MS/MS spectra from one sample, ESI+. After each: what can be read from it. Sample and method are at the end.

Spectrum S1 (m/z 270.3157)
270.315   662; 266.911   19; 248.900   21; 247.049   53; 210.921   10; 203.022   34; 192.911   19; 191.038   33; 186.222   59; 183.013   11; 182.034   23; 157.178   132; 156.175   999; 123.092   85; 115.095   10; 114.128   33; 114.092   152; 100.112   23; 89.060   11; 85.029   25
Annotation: Assigned ions: 186.222 C12H28N+, 156.175 C10H22N+. Best ion formula, uncertain: C18H40N+. (p = 0.60). Retention time: 82 s.
Possible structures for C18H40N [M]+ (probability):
  dihexyl(dipropyl)azanium, CCCCCC[N+](CCC)(CCC)CCCCCC, p=0.27
  other, p=0.73

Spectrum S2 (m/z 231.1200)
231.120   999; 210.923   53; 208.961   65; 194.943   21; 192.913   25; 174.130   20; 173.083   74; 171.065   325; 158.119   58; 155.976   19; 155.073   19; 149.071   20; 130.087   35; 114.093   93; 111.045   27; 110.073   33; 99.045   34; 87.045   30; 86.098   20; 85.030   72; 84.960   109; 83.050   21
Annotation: Best ion formula, uncertain: C9H20NaO5+. A better scan would help confirm this. Retention time: 83 s.

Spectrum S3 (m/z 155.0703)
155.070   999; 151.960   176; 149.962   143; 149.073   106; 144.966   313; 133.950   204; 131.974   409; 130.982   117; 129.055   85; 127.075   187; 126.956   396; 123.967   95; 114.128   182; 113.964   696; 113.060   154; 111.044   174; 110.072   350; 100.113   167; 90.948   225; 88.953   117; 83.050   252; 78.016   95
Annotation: Losses from the precursor: CO to 127.075, C2H2O to 113.060. Best ion formula, uncertain: C8H11O3+. A better scan would help confirm this. Some main peaks are unassigned, so the spectrum may be mixed. Retention time: 83 s.

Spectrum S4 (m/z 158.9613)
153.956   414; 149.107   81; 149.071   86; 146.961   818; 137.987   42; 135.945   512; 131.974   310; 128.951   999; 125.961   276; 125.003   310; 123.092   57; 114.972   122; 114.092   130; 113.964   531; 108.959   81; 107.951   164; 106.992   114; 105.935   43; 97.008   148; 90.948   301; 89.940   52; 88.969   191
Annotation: Reads as inorganic or metal-containing ion. (p = 0.80). Retention time: 83 s.

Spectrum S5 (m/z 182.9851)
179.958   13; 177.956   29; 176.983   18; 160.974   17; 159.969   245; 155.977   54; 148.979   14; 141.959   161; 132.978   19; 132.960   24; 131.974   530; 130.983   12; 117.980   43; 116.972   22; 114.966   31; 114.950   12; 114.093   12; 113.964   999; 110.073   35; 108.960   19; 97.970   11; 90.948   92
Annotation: Reads as inorganic or metal-containing ion. (p = 0.80). Retention time: 84 s.

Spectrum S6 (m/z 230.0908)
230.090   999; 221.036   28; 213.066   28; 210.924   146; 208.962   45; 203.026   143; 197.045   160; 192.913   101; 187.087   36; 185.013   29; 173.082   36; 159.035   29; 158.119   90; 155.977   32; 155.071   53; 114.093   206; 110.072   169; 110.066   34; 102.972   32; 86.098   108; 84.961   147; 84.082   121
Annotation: Losses from the precursor: NH3 to 213.066, HNCO to 187.087. Ion formula C10H13N3NaO2+; adduct and structure open. This ion alone may not settle the call. Retention time: 85 s.

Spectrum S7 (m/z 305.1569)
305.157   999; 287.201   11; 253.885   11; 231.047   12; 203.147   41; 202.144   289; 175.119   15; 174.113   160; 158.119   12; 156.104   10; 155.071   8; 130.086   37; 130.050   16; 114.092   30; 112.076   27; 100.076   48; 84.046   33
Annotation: Best ion formula, uncertain: C12H26NaO7+. A better scan would help confirm this. Retention time: 86 s.

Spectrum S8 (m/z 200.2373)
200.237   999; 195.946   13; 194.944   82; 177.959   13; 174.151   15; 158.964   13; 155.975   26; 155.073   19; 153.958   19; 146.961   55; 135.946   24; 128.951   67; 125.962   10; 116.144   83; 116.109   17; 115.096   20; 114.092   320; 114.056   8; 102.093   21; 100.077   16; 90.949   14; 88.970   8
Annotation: Best ion formula, uncertain: C13H30N+. Retention time: 86 s.

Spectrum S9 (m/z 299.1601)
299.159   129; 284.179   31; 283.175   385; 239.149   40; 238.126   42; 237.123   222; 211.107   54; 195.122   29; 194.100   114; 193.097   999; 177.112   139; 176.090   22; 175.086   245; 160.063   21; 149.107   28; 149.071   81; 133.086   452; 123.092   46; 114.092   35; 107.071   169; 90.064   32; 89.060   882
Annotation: By mass alone: 89.060 C4H9O2+. Commonly read as 89.060 (polyethylene glycol unit), though other structures fit. Candidate ion formulas, none certain: C14H23N2O5+ 0.20. Retention time: 88 s.

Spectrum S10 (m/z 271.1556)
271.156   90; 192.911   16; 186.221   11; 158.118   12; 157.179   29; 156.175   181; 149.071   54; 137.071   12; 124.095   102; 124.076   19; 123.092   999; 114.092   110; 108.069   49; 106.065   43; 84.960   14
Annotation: Main product ions: 149.071 C8H9N2O+, 123.092 C7H11N2+, 114.092 C6H12NO+, 106.065 C7H8N+. Ion C15H19N4O+, likely [M+H]+ of C15H18N4O; structure open. (p = 0.70). Retention time: 89 s.
Possible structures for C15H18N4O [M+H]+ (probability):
  1,3-bis(5-amino-2-methylphenyl)urea, Cc1ccc(N)cc1NC(=O)Nc1cc(N)ccc1C, p=0.45
  1,3-bis(3-amino-4-methylphenyl)urea, Cc1ccc(NC(=O)Nc2ccc(C)c(N)c2)cc1N, p=0.05
  1,3-bis(3-amino-2-methylphenyl)urea, Cc1c(N)cccc1NC(=O)Nc1cccc(N)c1C, p=0.03
  other, p=0.47

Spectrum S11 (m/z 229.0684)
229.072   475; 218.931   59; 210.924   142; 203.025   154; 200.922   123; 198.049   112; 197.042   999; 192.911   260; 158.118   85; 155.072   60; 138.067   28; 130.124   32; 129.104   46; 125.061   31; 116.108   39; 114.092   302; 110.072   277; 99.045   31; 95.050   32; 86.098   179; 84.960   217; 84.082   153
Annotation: Losses from the precursor: CH4O to 197.042. Retention time: 89 s.

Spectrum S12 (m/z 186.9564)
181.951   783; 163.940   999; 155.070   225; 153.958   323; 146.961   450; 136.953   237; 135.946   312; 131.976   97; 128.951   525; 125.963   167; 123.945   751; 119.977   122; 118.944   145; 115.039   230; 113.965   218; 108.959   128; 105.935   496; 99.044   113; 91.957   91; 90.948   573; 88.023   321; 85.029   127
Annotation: Reads as inorganic or metal-containing ion. (p = 0.80). Retention time: 89 s.

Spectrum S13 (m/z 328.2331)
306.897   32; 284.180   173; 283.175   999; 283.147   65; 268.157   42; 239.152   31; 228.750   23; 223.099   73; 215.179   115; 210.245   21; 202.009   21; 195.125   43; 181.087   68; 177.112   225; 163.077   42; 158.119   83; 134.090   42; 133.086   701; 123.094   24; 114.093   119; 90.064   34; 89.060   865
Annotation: Losses from the precursor: C2H7N to 283.175. Main product ions: 283.175 C12H27O7+, 133.086 C6H13O3+, 89.060 C4H9O2+. [M+NH4]+ of C14H30O7; best candidate, uncertain: CCOCCOCCOCCOCCOCCOCCO. Likely class: Organooxygen compounds. (p = 0.60). Retention time: 91 s.
Possible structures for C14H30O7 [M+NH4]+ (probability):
  CCOCCOCCOCCOCCOCCOCCO, p=0.60
  other, p=0.40

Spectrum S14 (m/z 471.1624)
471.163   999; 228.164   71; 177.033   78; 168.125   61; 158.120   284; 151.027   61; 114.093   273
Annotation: Ion formula C20H32KO10+; adduct and structure open. This ion alone may not settle the call. Retention time: 93 s.

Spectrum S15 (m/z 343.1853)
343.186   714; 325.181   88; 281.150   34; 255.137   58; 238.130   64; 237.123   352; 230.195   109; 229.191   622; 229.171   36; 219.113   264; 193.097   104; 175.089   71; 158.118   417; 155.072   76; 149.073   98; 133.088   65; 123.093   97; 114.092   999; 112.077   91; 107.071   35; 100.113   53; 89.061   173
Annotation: By mass alone: 123.093 C7H11N2+, 100.113 C6H14N+, 89.061 C4H9O2+. Commonly read as 89.061 (polyethylene glycol unit), though other structures fit. Candidate ion formulas, none certain: C16H27N2O6+ 0.18. Retention time: 95 s.

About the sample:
Source: Homo sapiens
MS platform: Q Exactive
Study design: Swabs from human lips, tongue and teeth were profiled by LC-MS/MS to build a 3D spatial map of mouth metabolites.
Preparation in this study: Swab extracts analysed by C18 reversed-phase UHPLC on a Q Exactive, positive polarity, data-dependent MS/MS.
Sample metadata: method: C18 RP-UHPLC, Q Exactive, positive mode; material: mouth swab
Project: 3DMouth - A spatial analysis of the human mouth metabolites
Tags: Human, Swab, Mouth, Teeth
